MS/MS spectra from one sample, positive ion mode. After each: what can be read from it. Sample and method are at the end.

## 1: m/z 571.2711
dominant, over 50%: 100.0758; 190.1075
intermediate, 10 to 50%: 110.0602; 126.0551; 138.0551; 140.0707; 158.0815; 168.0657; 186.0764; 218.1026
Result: Fragments with one fitting formula: 158.0815 C7H12NO3+. Formula: undetermined. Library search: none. It comes off at 19 s.

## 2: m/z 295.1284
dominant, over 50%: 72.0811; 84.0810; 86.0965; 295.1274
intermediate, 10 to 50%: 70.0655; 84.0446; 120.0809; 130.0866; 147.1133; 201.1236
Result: Ion formula probably C14H19N2O5+. Likely class: Carboxylic acids and derivatives. Estimated probability 0.66. It comes off at 41 s.
Fragment ions: 295.1274 precursor | 147.1133 C6H15N2O2+ | 130.0866 C6H12NO2+ | 120.0809 C8H10N+ | 86.0965 C5H12N+ | 84.0810 C5H10N+ | 84.0446 C4H6NO+ | 72.0811 C4H10N+ | 70.0655 C4H8N+

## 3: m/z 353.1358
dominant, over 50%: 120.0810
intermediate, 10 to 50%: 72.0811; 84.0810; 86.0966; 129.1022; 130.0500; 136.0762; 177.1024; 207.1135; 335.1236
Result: Precursor loses C6H8O6 to 177.1024. Fragments with one fitting formula: 136.0762 C8H10NO+, 130.0500 C5H8NO3+, 120.0810 C8H10N+, 86.0966 C5H12N+, 84.0810 C5H10N+, 72.0811 C4H10N+. Possible markers: 136.0762 (tyrosine immonium), 120.0810 (phenylalanine immonium), 86.0966 (leucine or isoleucine immonium). Formula candidates: C16H21N2O7+ 0.09. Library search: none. It comes off at 45 s.

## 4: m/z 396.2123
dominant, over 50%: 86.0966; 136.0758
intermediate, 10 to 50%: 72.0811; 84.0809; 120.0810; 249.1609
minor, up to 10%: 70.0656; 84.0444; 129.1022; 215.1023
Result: Tentatively Leu-Tyr-Thr, CC(C)CC(N)C(=O)NC(Cc1ccc(O)cc1)C(=O)NC(C(=O)O)C(C)O or a related isomer (C19H29N3O6, [M+H]+). Estimated probability 0.51. It comes off at 66 s.
Fragment ions: 249.1609 C14H21N2O2+ | 215.1023 C9H15N2O4+ | 136.0758 C8H10NO+ | 129.1022 C6H13N2O+ | 120.0810 C8H10N+ | 86.0966 C5H12N+ | 84.0809 C5H10N+ | 84.0444 C4H6NO+ | 72.0811 C4H10N+ | 70.0656 C4H8N+

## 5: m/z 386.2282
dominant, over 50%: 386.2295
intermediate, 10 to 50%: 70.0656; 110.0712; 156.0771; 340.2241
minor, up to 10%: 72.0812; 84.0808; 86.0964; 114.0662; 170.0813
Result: Ion formula probably C18H32N3O6+. Estimated probability 0.74. It comes off at 88 s.
Fragment ions: 386.2295 precursor | 340.2241 C17H30N3O4+ (CH2O2 lost) | 170.0813 C8H12NO3+ | 156.0771 C6H10N3O2+ | 114.0662 C4H8N3O+ | 110.0712 C5H8N3+ | 86.0964 C5H12N+ | 84.0808 C5H10N+ | 72.0812 C4H10N+ | 70.0656 C4H8N+

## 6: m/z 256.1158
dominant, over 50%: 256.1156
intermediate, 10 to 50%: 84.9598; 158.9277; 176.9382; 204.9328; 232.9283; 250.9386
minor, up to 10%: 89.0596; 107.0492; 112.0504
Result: Composition C10H19NNaO5+; not identified further. Another ion of the same compound would help confirm this. It comes off at 90 s.

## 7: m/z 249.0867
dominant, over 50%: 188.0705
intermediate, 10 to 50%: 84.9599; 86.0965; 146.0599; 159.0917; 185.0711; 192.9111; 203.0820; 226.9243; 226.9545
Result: [M+H]+ of C12H12N2O4; best candidate, uncertain: 2-(carboxyamino)-3-(1H-indol-3-yl)propanoic acid, O=C(O)NC(Cc1c[nH]c2ccccc12)C(=O)O. Likely class: Carboxylic acids and derivatives. Estimated probability 0.62. It comes off at 90 s.
Structure candidates for C12H12N2O4 [M+H]+, most likely first: 2-(carboxyamino)-3-(1H-indol-3-yl)propanoic acid, O=C(O)NC(Cc1c[nH]c2ccccc12)C(=O)O, p=62% | not listed, p=38%
Fragment ions: 203.0820 C11H11N2O2+ (CH2O2 lost) | 188.0705 C11H10NO2+ (CH3NO2 lost) | 185.0711 C11H9N2O+ (CH2O2 + H2O lost) | 159.0917 C10H11N2+ (C2H2O4 lost) | 146.0599 C9H8NO+

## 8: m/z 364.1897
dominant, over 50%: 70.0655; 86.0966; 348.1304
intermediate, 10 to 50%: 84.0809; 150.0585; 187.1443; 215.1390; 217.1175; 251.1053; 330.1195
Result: Tentatively Ile-Met-Thr, CCC(C)C(N)C(=O)NC(CCSC)C(=O)NC(C(=O)O)C(C)O or a related isomer (C15H29N3O5S, [M+H]+). Estimated probability 0.51. It comes off at 130 s.
Fragment ions: 251.1053 C9H19N2O4S+ | 217.1175 C9H17N2O4+ | 215.1390 C10H19N2O3+ | 187.1443 C9H19N2O2+ | 150.0585 C5H12NO2S+ | 86.0966 C5H12N+ | 84.0809 C5H10N+ | 70.0655 C4H8N+

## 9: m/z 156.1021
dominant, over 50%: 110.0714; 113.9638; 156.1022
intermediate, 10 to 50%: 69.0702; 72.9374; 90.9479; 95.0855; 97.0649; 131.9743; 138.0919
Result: Composition C8H14NO2+; not identified further. It comes off at 153 s.

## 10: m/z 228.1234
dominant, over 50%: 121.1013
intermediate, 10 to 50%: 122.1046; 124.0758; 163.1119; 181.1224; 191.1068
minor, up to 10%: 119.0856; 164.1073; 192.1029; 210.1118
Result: Ion C11H18NO4+, likely [M+H]+ of C11H17NO4; structure open. Estimated probability 0.71. It comes off at 157 s.
Fragment ions: 210.1118 C11H16NO3+ (H2O lost) | 192.1029 C11H14NO2+ (2 H2O lost) | 164.1073 C10H14NO+ (CH2O2 + H2O lost) | 124.0758 C7H10NO+ | 121.1013 C9H13+ | 119.0856 C9H11+

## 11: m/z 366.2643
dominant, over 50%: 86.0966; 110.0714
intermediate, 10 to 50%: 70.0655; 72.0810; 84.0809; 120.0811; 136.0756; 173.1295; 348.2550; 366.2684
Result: Ion formula probably C21H36NO4+. Estimated probability 0.84. It comes off at 157 s.
Fragment ions: 366.2684 precursor | 348.2550 C21H34NO3+ (H2O lost) | 136.0756 C8H10NO+ | 120.0811 C8H10N+ | 86.0966 C5H12N+ | 84.0809 C5H10N+ | 72.0810 C4H10N+ | 70.0655 C4H8N+

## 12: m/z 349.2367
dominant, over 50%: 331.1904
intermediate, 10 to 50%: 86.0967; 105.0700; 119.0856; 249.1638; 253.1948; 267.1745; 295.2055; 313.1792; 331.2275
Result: Precursor loses H2O to 331.2275, 3 H2O to 295.2055. Fragments with one fitting formula: 119.0856 C9H11+, 105.0700 C8H9+, 86.0967 C5H12N+. Possible markers: 86.0967 (leucine or isoleucine immonium). Formula: undetermined. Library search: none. It comes off at 164 s.

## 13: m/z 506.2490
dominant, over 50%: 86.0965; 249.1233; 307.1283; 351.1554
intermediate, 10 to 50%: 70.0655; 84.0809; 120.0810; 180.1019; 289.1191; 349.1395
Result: Fragments with one fitting formula: 120.0810 C8H10N+, 86.0965 C5H12N+, 84.0809 C5H10N+, 70.0655 C4H8N+. Possible markers: 120.0810 (phenylalanine immonium), 86.0965 (leucine or isoleucine immonium), 84.0809 (lysine or pipecolate immonium). Formula: undetermined. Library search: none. It comes off at 170 s.

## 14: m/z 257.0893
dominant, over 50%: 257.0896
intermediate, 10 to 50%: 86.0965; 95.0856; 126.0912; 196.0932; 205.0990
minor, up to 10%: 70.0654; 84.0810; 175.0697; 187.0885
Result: Composition C12H14N2NaO3+; not identified further. Another ion of the same compound would help confirm this. It comes off at 172 s.

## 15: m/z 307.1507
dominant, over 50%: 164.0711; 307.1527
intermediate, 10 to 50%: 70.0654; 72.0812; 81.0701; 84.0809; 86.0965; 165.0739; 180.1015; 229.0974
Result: Fragments with one fitting formula: 86.0965 C5H12N+, 84.0809 C5H10N+, 81.0701 C6H9+, 72.0812 C4H10N+, 70.0654 C4H8N+. Possible markers: 86.0965 (leucine or isoleucine immonium), 84.0809 (lysine or pipecolate immonium), 70.0654 (proline immonium). Formula: undetermined. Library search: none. It comes off at 176 s.

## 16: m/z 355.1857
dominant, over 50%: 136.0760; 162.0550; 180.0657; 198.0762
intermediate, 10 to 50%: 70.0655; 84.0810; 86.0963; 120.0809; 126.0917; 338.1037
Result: Formula candidates: C17H27N2O6+ 0.84. If C17H27N2O6+: peaks explained: 198.0762 C9H12NO4+, 180.0657 C9H10NO3+, 162.0550 C9H8NO2+, 136.0760 C8H10NO+, 126.0917 C7H12NO+, 120.0809 C8H10N+, 86.0963 C5H12N+, 84.0810 C5H10N+, 70.0655 C4H8N+. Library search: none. It comes off at 178 s.

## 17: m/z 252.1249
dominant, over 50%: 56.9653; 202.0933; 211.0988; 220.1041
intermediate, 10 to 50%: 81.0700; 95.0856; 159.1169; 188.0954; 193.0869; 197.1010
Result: Fragments with one fitting formula: 159.1169 C12H15+, 95.0856 C7H11+, 81.0700 C6H9+. Formula: undetermined. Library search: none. It comes off at 181 s.

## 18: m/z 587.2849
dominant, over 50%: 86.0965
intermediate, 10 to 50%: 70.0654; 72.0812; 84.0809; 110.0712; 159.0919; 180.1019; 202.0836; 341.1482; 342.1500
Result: Fragments with one fitting formula: 159.0919 C10H11N2+, 86.0965 C5H12N+, 84.0809 C5H10N+, 72.0812 C4H10N+, 70.0654 C4H8N+. Possible markers: 159.0919 (tryptophan immonium), 86.0965 (leucine or isoleucine immonium), 84.0809 (lysine or pipecolate immonium). Formula: undetermined. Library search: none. It comes off at 209 s.

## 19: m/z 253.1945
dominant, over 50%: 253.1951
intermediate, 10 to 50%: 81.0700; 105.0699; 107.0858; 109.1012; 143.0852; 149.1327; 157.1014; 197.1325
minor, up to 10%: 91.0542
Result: Ion C19H25+, likely [M+H-2H2O]+ of C19H28O2; structure open. Estimated probability 0.71. It comes off at 216 s.
Structure candidates for C19H28O2 [M+H-2H2O]+, most likely first: CC12C=CCC1C1C(O)C=C3CC(O)CCC3(C)C1CC2 (in silico), p=7% | CC12CCC(O)CC1=CC=C1C2CCC2(C)C(O)CCC12, p=6% | CC12CCC=CC1=CC(O)C1C2CCC2(C)C(O)CCC12 (in silico), p=3% | not listed, p=84%
Fragment ions: 253.1951 precursor | 197.1325 C15H17+ (C4H8 lost) | 157.1014 C12H13+ (C7H12 lost) | 149.1327 C11H17+ | 143.0852 C11H11+ | 109.1012 C8H13+ | 107.0858 C8H11+ | 105.0699 C8H9+ | 91.0542 C7H7+ | 81.0700 C6H9+

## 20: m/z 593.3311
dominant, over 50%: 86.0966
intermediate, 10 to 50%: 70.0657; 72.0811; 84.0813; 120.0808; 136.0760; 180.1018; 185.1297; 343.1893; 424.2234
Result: Ion formula probably C33H45N4O6+. Another ion of the same compound would help confirm this. Estimated probability 0.68. It comes off at 218 s.
Fragment ions: 424.2234 C24H30N3O4+ | 185.1297 C9H17N2O2+ | 180.1018 C10H14NO2+ | 136.0760 C8H10NO+ | 120.0808 C8H10N+ | 86.0966 C5H12N+ | 84.0813 C5H10N+ | 72.0811 C4H10N+ | 70.0657 C4H8N+

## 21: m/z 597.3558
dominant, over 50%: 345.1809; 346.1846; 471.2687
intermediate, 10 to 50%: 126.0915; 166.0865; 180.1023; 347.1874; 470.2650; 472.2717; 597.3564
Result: Formula: undetermined. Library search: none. It comes off at 236 s.

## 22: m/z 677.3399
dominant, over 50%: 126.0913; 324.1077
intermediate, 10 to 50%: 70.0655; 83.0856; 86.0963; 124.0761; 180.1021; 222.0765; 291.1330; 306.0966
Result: Fragments with one fitting formula: 124.0761 C7H10NO+, 86.0963 C5H12N+, 83.0856 C6H11+, 70.0655 C4H8N+. Possible markers: 86.0963 (leucine or isoleucine immonium), 70.0655 (proline immonium). Formula: undetermined. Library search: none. It comes off at 241 s.

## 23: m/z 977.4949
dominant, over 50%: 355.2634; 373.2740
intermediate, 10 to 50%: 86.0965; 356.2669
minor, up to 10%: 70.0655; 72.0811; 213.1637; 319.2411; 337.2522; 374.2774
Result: Fragments with one fitting formula: 86.0965 C5H12N+, 70.0655 C4H8N+. Formula: undetermined. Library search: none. It comes off at 258 s.

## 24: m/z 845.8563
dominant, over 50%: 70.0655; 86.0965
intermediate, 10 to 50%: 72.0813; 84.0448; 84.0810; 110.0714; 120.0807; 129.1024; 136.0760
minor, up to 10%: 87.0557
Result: Fragments with one fitting formula: 136.0760 C8H10NO+, 120.0807 C8H10N+, 87.0557 C3H7N2O+, 86.0965 C5H12N+, 84.0810 C5H10N+, 84.0448 C4H6NO+, 72.0813 C4H10N+, 70.0655 C4H8N+. Possible markers: 136.0760 (tyrosine immonium), 120.0807 (phenylalanine immonium), 86.0965 (leucine or isoleucine immonium). Formula: undetermined. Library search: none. It comes off at 267 s.

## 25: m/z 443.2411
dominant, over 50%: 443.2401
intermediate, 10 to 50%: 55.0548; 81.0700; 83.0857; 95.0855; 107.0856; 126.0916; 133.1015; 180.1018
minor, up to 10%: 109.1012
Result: Fragments with one fitting formula: 133.1015 C10H13+, 109.1012 C8H13+, 107.0856 C8H11+, 95.0855 C7H11+, 83.0857 C6H11+, 81.0700 C6H9+, 55.0548 C4H7+. Formula: undetermined. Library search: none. It comes off at 268 s.

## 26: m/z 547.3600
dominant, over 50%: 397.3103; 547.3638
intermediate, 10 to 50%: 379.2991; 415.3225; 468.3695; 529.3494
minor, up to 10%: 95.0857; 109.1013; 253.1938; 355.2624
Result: Precursor loses H2O to 529.3494. Fragments with one fitting formula: 109.1013 C8H13+, 95.0857 C7H11+. Formula: undetermined. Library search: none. It comes off at 272 s.

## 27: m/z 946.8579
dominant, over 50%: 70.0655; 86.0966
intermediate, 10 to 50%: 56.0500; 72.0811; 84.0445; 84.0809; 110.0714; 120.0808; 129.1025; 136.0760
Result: Fragments with one fitting formula: 120.0808 C8H10N+, 86.0966 C5H12N+, 84.0809 C5H10N+, 84.0445 C4H6NO+, 72.0811 C4H10N+, 70.0655 C4H8N+, 56.0500 C3H6N+. Possible markers: 120.0808 (phenylalanine immonium), 86.0966 (leucine or isoleucine immonium), 84.0809 (lysine or pipecolate immonium). Formula: undetermined. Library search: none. It comes off at 273 s.

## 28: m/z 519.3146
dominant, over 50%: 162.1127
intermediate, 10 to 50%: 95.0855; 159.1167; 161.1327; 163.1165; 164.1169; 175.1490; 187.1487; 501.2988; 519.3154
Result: Fragments with one fitting formula: 161.1327 C12H17+, 159.1167 C12H15+, 95.0855 C7H11+. Formula: undetermined. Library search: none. It comes off at 278 s.

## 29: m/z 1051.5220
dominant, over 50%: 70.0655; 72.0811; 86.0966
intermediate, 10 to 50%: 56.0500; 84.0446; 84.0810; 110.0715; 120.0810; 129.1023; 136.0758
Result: Fragments with one fitting formula: 120.0810 C8H10N+, 86.0966 C5H12N+, 84.0810 C5H10N+, 84.0446 C4H6NO+, 72.0811 C4H10N+, 70.0655 C4H8N+, 56.0500 C3H6N+. Possible markers: 120.0810 (phenylalanine immonium), 86.0966 (leucine or isoleucine immonium), 84.0810 (lysine or pipecolate immonium). Formula: undetermined. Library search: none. It comes off at 292 s.

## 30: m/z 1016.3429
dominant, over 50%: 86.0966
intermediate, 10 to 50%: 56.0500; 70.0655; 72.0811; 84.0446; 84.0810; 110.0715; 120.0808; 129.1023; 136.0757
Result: Fragments with one fitting formula: 120.0808 C8H10N+, 86.0966 C5H12N+, 84.0810 C5H10N+, 84.0446 C4H6NO+, 72.0811 C4H10N+, 70.0655 C4H8N+, 56.0500 C3H6N+. Possible markers: 120.0808 (phenylalanine immonium), 86.0966 (leucine or isoleucine immonium), 84.0810 (lysine or pipecolate immonium). Formula: undetermined. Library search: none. It comes off at 296 s.

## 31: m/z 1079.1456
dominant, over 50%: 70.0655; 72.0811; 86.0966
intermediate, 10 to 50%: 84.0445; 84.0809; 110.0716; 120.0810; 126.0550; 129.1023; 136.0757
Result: Fragments with one fitting formula: 120.0810 C8H10N+, 86.0966 C5H12N+, 84.0809 C5H10N+, 84.0445 C4H6NO+, 72.0811 C4H10N+, 70.0655 C4H8N+. Possible markers: 120.0810 (phenylalanine immonium), 86.0966 (leucine or isoleucine immonium), 84.0809 (lysine or pipecolate immonium). Formula: undetermined. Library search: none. It comes off at 296 s.

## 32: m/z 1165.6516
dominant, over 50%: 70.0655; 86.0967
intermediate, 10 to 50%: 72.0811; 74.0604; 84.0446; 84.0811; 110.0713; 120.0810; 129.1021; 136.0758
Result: Fragments with one fitting formula: 120.0810 C8H10N+, 86.0967 C5H12N+, 84.0811 C5H10N+, 84.0446 C4H6NO+, 74.0604 C3H8NO+, 72.0811 C4H10N+, 70.0655 C4H8N+. Possible markers: 120.0810 (phenylalanine immonium), 86.0967 (leucine or isoleucine immonium), 84.0811 (lysine or pipecolate immonium). Formula: undetermined. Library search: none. It comes off at 297 s.

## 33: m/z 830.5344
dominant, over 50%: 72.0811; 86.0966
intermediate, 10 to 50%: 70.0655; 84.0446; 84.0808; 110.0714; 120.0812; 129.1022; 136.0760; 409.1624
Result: Fragments with one fitting formula: 120.0812 C8H10N+, 86.0966 C5H12N+, 84.0808 C5H10N+, 84.0446 C4H6NO+, 72.0811 C4H10N+, 70.0655 C4H8N+. Possible markers: 120.0812 (phenylalanine immonium), 86.0966 (leucine or isoleucine immonium), 84.0808 (lysine or pipecolate immonium). Formula: undetermined. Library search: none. It comes off at 303 s.

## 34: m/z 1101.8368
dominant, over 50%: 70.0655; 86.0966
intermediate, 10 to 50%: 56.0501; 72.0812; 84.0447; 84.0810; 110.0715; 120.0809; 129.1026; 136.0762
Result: Fragments with one fitting formula: 136.0762 C8H10NO+, 129.1026 C6H13N2O+, 120.0809 C8H10N+, 86.0966 C5H12N+, 84.0810 C5H10N+, 84.0447 C4H6NO+, 72.0812 C4H10N+, 70.0655 C4H8N+, 56.0501 C3H6N+. Possible markers: 136.0762 (tyrosine immonium), 120.0809 (phenylalanine immonium), 86.0966 (leucine or isoleucine immonium). Formula: undetermined. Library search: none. It comes off at 305 s.
